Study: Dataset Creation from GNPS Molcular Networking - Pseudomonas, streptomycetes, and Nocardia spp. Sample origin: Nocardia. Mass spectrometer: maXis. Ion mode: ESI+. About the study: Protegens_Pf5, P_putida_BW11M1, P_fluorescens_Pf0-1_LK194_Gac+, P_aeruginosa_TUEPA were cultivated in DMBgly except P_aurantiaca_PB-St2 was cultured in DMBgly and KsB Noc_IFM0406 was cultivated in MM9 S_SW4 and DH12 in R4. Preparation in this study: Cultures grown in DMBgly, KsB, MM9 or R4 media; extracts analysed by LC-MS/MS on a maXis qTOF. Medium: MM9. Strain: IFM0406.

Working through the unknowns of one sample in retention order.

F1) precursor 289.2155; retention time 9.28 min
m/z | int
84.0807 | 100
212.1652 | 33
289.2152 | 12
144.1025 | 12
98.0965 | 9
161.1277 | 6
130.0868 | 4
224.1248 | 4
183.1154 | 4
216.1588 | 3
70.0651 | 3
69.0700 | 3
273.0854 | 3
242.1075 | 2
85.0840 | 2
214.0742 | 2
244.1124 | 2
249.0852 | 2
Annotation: Likely formula C14H28N2O4 ([M+H]+, ion C14H29N2O4+). Class: Carboxylic acids and derivatives. Confidence 0.72.
Peaks:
289.2152 = C14H29N2O4+ (precursor)
212.1652 = C12H22NO2+ (loss of C2H7NO2)
161.1277 = C7H17N2O2+
144.1025 = C7H14NO2+
98.0965 = C6H12N+
84.0807 = C5H10N+

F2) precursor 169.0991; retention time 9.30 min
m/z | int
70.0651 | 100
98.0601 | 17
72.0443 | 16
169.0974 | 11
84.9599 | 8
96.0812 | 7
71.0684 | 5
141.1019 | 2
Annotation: [M+H]+ of C8H12N2O2, probably Cyclo(-Ala-Pro), CC1N=C(O)C2CCCN2C1=O. Confidence 0.70.
Candidates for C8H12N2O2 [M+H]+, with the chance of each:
Cyclo(-Ala-Pro), CC1N=C(O)C2CCCN2C1=O, p=0.70
none of these, p=0.30
Peaks:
169.0974 = C8H13N2O2+ (precursor)
98.0601 = C5H8NO+ (loss of C3H5NO)
96.0812 = C6H10N+ (loss of C2H3NO2)
72.0443 = C3H6NO+ (loss of C5H7NO)
70.0651 = C4H8N+ pyrrolinium (proline/pyrrolidine immonium)

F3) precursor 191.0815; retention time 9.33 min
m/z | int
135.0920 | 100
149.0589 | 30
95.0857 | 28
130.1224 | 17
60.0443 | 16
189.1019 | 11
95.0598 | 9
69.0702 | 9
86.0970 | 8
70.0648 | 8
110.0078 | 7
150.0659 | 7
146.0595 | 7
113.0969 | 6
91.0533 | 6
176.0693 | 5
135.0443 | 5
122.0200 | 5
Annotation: Tentatively Cyclo(-Ala-Pro), CC1N=C(O)C2CCCN2C1=O (C8H12N2O2, [M+Na]+). Class: Carboxylic acids and derivatives. Another ion of the same compound would help confirm this. Confidence 0.66.
Peaks:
135.0443 = C8H7O2+ (loss of H5N2Na)
95.0857 = C7H11+ (loss of CHN2NaO2)
95.0598 = C5H7N2+ (loss of C3H5NaO2)
91.0533 = C7H7+
86.0970 = C5H12N+
70.0648 = C4H8N+
69.0702 = C5H9+
60.0443 = C2H6NO+

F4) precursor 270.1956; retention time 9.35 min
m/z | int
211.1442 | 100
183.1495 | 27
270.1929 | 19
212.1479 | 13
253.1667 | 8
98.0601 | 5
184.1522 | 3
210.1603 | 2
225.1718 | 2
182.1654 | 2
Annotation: Tentatively cyclo(L-Leu-Arg), CC(C)CC1NC(=O)C(CCCNC(=N)N)NC1=O or a related isomer (C12H23N5O2, [M+H]+). Class: Carboxylic acids and derivatives. Confidence 0.51.
Candidates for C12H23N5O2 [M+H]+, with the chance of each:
cyclo(L-Leu-Arg), CC(C)CC1NC(=O)C(CCCNC(=N)N)NC1=O, p=0.20
CCC(C)C1NC(=O)C(CCCNC(=N)N)NC1=O (in silico), p=0.08
none of these, p=0.72
Peaks:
270.1929 = C12H24N5O2+ (precursor)
253.1667 = C12H21N4O2+ (loss of NH3)
211.1442 = C11H19N2O2+ (loss of CH5N3)
183.1495 = C10H19N2O+ (loss of C2H5N3O)
98.0601 = C5H8NO+

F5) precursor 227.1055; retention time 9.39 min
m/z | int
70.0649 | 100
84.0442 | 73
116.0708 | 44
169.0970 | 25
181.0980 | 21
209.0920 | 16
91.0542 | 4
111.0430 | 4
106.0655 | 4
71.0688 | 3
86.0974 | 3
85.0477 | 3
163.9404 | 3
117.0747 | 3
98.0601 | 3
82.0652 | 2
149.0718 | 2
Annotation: Tentatively PyroGlu-Pro, O=C1CCC(C(=O)N2CCCC2C(=O)O)N1 or a related isomer (C10H14N2O4, [M+H]+). Class: Carboxylic acids and derivatives. Confidence 0.56.
Candidates, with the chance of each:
PyroGlu-Pro, O=C1CCC(C(=O)N2CCCC2C(=O)O)N1 as [M+H]+, p=0.56
Glu-Pro, NC(CCC(=O)O)C(=O)N1CCCC1C(=O)O as [M+H-H2O]+, p=0.06
none of these, p=0.38
Peaks:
209.0920 = C10H13N2O3+ (loss of H2O)
181.0980 = C9H13N2O2+ (loss of CH2O2)
169.0970 = C8H13N2O2+ (loss of C2H2O2)
116.0708 = C5H10NO2+
91.0542 = C7H7+
84.0442 = C4H6NO+
70.0649 = C4H8N+

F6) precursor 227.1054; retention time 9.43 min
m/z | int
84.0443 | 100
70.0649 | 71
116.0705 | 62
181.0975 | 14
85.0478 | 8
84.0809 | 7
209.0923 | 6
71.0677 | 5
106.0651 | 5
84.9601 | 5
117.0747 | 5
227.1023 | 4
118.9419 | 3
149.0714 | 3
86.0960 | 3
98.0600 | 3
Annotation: Tentatively PyroGlu-Pro, O=C1CCC(C(=O)N2CCCC2C(=O)O)N1 or a related isomer (C10H14N2O4, [M+H]+). Confidence 0.57.
Candidates, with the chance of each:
PyroGlu-Pro, O=C1CCC(C(=O)N2CCCC2C(=O)O)N1 as [M+H]+, p=0.57
Glu-Pro, NC(CCC(=O)O)C(=O)N1CCCC1C(=O)O as [M+H-H2O]+, p=0.06
none of these, p=0.37
Peaks:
227.1023 = C10H15N2O4+ (precursor)
209.0923 = C10H13N2O3+ (loss of H2O)
181.0975 = C9H13N2O2+ (loss of CH2O2)
116.0705 = C5H10NO2+
106.0651 = C7H8N+
84.0809 = C5H10N+
84.0443 = C4H6NO+
70.0649 = C4H8N+

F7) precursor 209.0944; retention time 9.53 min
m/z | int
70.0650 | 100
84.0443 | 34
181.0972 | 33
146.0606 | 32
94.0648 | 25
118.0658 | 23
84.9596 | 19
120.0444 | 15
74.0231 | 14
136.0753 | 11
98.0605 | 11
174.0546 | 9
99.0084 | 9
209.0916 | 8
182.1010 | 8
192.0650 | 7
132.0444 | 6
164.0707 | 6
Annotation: Tentatively Kynurenine, Nc1ccccc1C(=O)CC(N)C(=O)O (C10H12N2O3, [M+H]+). Confidence 0.54.
Candidates, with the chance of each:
Kynurenine, Nc1ccccc1C(=O)CC(N)C(=O)O as [M+H]+, p=0.54
PyroGlu-Pro, O=C1CCC(C(=O)N2CCCC2C(=O)O)N1 as [M+H-H2O]+, p=0.04
none of these, p=0.42
Peaks:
209.0916 = C10H13N2O3+ (precursor)
192.0650 = C10H10NO3+ (loss of NH3)
181.0972 = C9H13N2O2+ (loss of CO)
174.0546 = C10H8NO2+ (loss of H2O + NH3)
164.0707 = C9H10NO2+ (loss of CH3NO)
146.0606 = C9H8NO+ (loss of CH5NO2)
136.0753 = C8H10NO+ (loss of C2H3NO2)
132.0444 = C8H6NO+ (loss of C2H7NO2)
120.0444 = C7H6NO+ (loss of C3H7NO2)
118.0658 = C8H8N+ (loss of C2H5NO3)
99.0084 = C4H3O3+
98.0605 = C5H8NO+
94.0648 = C6H8N+
84.0443 = C4H6NO+
74.0231 = C2H4NO2+
70.0650 = C4H8N+

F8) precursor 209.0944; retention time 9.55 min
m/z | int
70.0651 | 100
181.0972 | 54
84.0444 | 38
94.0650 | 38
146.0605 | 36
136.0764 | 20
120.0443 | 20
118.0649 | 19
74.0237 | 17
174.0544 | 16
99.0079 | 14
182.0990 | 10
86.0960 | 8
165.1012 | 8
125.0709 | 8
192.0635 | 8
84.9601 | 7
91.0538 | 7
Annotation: Likely formula C10H12N2O3 ([M+H]+, ion C10H13N2O3+). Confidence 0.85.
Candidates, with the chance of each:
Kynurenine, Nc1ccccc1C(=O)CC(N)C(=O)O as [M+H]+, p=0.44
Cyclo(Pro-Glu), O=C(O)CCC1NC(=O)C2CCCN2C1=O as [M+H-H2O]+, p=0.08
1,7-diazatricyclo[7.3.0.03,7]dodecane-2,6,8-trione, O=C1C2CCC(=O)N2C(=O)C2CCCN12 as [M+H]+, p=0.04
none of these, p=0.44
Peaks:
181.0972 = C9H13N2O2+ (loss of CO)
174.0544 = C10H8NO2+ (loss of H2O + NH3)
165.1012 = C9H13N2O+ (loss of CO2)
146.0605 = C9H8NO+ (loss of CH5NO2)
136.0764 = C8H10NO+ (loss of C2H3NO2)
125.0709 = C6H9N2O+ (loss of C4H4O2)
120.0443 = C7H6NO+ (loss of C3H7NO2)
118.0649 = C8H8N+ (loss of C2H5NO3)
99.0079 = C4H3O3+
94.0650 = C6H8N+
91.0538 = C7H7+
84.0444 = C4H6NO+
74.0237 = C2H4NO2+
70.0651 = C4H8N+

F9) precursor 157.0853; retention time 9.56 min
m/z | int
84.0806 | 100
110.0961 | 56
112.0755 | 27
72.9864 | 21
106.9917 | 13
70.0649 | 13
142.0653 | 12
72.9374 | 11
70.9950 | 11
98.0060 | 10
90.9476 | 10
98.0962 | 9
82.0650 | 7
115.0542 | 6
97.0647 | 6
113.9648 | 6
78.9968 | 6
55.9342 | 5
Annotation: Small ions: 84.0806 C5H10N+, 82.0650 C5H8N+. No confident formula. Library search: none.

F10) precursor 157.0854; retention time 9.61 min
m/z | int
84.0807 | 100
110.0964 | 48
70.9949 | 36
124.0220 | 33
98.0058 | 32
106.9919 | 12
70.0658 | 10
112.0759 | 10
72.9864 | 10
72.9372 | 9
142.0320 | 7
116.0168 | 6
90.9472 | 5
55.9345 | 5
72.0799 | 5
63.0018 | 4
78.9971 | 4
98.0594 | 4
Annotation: Small ions: 84.0807 C5H10N+. No confident formula. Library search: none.

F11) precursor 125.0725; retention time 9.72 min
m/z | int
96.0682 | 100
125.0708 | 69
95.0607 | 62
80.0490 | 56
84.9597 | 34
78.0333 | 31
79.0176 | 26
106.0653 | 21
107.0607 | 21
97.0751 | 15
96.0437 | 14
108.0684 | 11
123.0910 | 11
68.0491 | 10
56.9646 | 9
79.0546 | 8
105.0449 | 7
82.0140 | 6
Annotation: Likely formula C6H8N2O ([M+H]+, ion C6H9N2O+). Confidence 0.83.
Peaks:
125.0708 = C6H9N2O+ (precursor)
108.0684 = C6H8N2+•
107.0607 = C6H7N2+ (loss of H2O)
97.0751 = C5H9N2+ (loss of CO)
96.0437 = C5H6NO+ (loss of CH3N)
95.0607 = C5H7N2+ (loss of CH2O)
80.0490 = C5H6N+ (loss of CH3NO)
79.0176 = C5H3O+ (loss of CH6N2)
78.0333 = C5H4N+ (loss of CH5NO)
68.0491 = C4H6N+ (loss of C2H3NO)

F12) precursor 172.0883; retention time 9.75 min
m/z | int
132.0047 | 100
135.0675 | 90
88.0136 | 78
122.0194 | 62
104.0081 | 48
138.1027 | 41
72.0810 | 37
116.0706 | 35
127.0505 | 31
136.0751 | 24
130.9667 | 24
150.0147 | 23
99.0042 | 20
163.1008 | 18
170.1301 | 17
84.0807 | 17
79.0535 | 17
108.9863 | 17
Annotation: Small ions: 84.0807 C5H10N+, 72.0810 C4H10N+. No confident formula. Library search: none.

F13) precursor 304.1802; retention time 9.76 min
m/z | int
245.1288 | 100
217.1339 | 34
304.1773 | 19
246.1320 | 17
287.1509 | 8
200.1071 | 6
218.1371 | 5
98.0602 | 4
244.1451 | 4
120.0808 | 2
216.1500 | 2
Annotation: Tentatively N=C(N)NCCCC1NC(=O)C(Cc2ccccc2)NC1=O or a related isomer (C15H21N5O2, [M+H]+). Confidence 0.52.
Candidates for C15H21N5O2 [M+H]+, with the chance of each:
N=C(N)NCCCC1NC(=O)C(Cc2ccccc2)NC1=O, p=0.44
none of these, p=0.56
Peaks:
304.1773 = C15H22N5O2+ (precursor)
287.1509 = C15H19N4O2+ (loss of NH3)
245.1288 = C14H17N2O2+ (loss of CH5N3)
217.1339 = C13H17N2O+ (loss of C2H5N3O)
200.1071 = C13H14NO+
98.0602 = C5H8NO+

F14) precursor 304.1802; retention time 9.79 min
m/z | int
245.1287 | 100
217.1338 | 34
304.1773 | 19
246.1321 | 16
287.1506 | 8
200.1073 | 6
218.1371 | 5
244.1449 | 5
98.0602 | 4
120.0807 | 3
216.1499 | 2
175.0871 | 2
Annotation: Tentatively N=C(N)NCCCC1NC(=O)C(Cc2ccccc2)NC1=O or a related isomer (C15H21N5O2, [M+H]+). Class: Carboxylic acids and derivatives. Confidence 0.52.
Candidates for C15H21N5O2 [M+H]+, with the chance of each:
N=C(N)NCCCC1NC(=O)C(Cc2ccccc2)NC1=O, p=0.44
none of these, p=0.56
Peaks:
304.1773 = C15H22N5O2+ (precursor)
287.1506 = C15H19N4O2+ (loss of NH3)
245.1287 = C14H17N2O2+ (loss of CH5N3)
244.1449 = C14H18N3O+ (loss of CH4N2O)
217.1338 = C13H17N2O+ (loss of C2H5N3O)
200.1073 = C13H14NO+
98.0602 = C5H8NO+

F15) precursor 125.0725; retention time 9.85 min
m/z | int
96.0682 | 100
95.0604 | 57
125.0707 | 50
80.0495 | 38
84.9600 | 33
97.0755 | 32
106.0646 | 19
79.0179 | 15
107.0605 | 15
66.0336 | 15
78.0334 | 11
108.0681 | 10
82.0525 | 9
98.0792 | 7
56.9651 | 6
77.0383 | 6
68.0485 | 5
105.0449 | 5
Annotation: Likely formula C6H8N2O ([M+H]+, ion C6H9N2O+). Confidence 0.83.
Peaks:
125.0707 = C6H9N2O+ (precursor)
107.0605 = C6H7N2+ (loss of H2O)
97.0755 = C5H9N2+ (loss of CO)
95.0604 = C5H7N2+ (loss of CH2O)
80.0495 = C5H6N+ (loss of CH3NO)
79.0179 = C5H3O+ (loss of CH6N2)
78.0334 = C5H4N+ (loss of CH5NO)
68.0485 = C4H6N+ (loss of C2H3NO)
66.0336 = C4H4N+ (loss of C2H5NO)

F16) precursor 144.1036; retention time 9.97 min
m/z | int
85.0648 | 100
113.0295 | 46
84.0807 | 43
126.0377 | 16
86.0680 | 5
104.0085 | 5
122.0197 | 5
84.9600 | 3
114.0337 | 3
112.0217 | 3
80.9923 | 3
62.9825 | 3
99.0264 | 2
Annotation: Composition C7H14NO2+; not identified further. This scan alone may not settle the call. Confidence 0.98.
Peaks:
85.0648 = C5H9O+ (loss of C2H5NO)
84.0807 = C5H10N+ (loss of C2H4O2)

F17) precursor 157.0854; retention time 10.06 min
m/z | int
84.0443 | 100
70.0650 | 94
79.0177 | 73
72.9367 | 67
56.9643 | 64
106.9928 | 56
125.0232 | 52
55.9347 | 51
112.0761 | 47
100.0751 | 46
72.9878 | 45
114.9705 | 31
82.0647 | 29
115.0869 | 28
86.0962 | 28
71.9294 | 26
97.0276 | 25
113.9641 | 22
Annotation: Small ions: 115.0869 C5H11N2O+, 84.0443 C4H6NO+, 82.0647 C5H8N+. No confident formula. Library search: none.

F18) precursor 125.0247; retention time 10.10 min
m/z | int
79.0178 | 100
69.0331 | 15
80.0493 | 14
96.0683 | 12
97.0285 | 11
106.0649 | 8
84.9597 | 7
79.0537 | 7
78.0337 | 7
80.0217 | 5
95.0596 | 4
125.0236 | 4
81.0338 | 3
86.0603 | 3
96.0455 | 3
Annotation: Best ion formula, uncertain: C6H5O3+. The call may need more than this one scan. Confidence 0.84.
Candidates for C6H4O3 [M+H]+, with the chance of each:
2,5-Furandicarboxaldehyde, O=Cc1ccc(C=O)o1, p=0.25
2-oxopyran-4-carbaldehyde, O=Cc1ccoc(=O)c1, p=0.09
oxepine-2,7-dione, O=c1ccccc(=O)o1, p=0.07
7,8-dioxabicyclo[4.2.0]octa-1,3,5-trien-2-ol, Oc1cccc2ooc12, p=0.06
O=c1ccccoc1=O (in silico), p=0.03
none of these, p=0.50
Peaks:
125.0236 = C6H5O3+ (precursor)
97.0285 = C5H5O2+ (loss of CO)
79.0178 = C5H3O+ (loss of CH2O2)
69.0331 = C4H5O+ (loss of C2O2)

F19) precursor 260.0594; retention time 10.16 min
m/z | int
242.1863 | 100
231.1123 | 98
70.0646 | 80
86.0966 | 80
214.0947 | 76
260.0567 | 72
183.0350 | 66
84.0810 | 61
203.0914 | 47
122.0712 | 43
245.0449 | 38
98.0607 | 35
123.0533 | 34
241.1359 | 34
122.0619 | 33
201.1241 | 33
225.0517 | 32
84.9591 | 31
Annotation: Small ions: 98.0607 C5H8NO+, 86.0966 C5H12N+, 84.0810 C5H10N+, 70.0646 C4H8N+. No confident formula. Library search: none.

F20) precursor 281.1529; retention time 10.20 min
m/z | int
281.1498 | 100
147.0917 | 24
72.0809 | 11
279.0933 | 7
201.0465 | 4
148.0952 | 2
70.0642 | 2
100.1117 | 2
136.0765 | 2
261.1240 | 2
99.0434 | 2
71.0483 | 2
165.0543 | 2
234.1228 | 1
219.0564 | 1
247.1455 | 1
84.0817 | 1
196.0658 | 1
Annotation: Formula candidates: C14H21N2O4+, score 0.84. Top candidate: [M+H]+ of C14H20N2O4. Assuming C14H21N2O4+: assigned ions: 165.0543 C9H9O3+, 147.0917 C9H11N2+, 136.0765 C8H10NO+, 100.1117 C6H14N+, 99.0434 C5H7O2+, 84.0817 C5H10N+, 72.0809 C4H10N+, 71.0483 C4H7O+, 70.0642 C4H8N+. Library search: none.

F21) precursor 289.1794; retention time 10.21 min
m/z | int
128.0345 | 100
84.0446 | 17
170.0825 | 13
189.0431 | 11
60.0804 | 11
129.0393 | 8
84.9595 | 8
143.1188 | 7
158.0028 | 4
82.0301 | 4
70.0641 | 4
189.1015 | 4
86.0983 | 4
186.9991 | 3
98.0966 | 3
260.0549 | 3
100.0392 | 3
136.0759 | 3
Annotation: Small ions: 143.1188 C7H15N2O+, 84.0446 C4H6NO+, 60.0804 C3H10N+. No confident formula. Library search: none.

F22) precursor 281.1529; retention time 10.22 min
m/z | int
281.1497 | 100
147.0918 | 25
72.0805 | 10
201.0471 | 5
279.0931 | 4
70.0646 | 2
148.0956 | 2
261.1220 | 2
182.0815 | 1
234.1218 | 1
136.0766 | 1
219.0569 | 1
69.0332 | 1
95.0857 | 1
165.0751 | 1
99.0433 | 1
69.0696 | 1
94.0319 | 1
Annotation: Formula candidates: C14H21N2O4+, score 0.84. Top candidate: [M+H]+ of C14H20N2O4. Assuming C14H21N2O4+: fragments: 182.0815 C9H12NO3+, 147.0918 C9H11N2+, 136.0766 C8H10NO+, 72.0805 C4H10N+, 70.0646 C4H8N+, 69.0332 C4H5O+. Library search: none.

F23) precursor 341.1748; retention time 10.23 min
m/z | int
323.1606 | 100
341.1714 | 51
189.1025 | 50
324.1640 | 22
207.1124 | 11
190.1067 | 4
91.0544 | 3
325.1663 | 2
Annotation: Best ion formula, uncertain: C16H25N2O6+. Confidence 0.69.
Peaks:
341.1714 = C16H25N2O6+ (precursor)
323.1606 = C16H23N2O5+ (loss of H2O)
207.1124 = C11H15N2O2+
189.1025 = C11H13N2O+

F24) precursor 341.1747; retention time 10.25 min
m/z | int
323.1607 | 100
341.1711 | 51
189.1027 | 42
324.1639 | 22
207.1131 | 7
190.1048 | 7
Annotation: Best ion formula, uncertain: C16H25N2O6+. Confidence 0.69.
Peaks:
341.1711 = C16H25N2O6+ (precursor)
323.1607 = C16H23N2O5+ (loss of H2O)
207.1131 = C11H15N2O2+
189.1027 = C11H13N2O+

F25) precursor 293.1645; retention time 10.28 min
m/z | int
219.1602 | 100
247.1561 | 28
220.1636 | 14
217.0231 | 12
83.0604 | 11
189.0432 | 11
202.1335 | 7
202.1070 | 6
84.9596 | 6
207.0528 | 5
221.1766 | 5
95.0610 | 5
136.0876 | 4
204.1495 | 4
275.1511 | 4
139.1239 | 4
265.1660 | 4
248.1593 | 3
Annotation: Composition C14H21N4O3+; not identified further. Class: Carboxylic acids and derivatives. This scan alone may not settle the call. Confidence 0.97.
Peaks:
247.1561 = C13H19N4O+ (loss of CH2O2)
221.1766 = C12H21N4+ (loss of C2O3)
219.1602 = C12H19N4+ (loss of C2H2O3)
207.0528 = C8H7N4O3+ (loss of C6H14)
202.1335 = C12H16N3+ (loss of C2H5NO3)
189.0432 = C10H7NO3+•
136.0876 = C7H10N3+
95.0610 = C5H7N2+
83.0604 = C4H7N2+
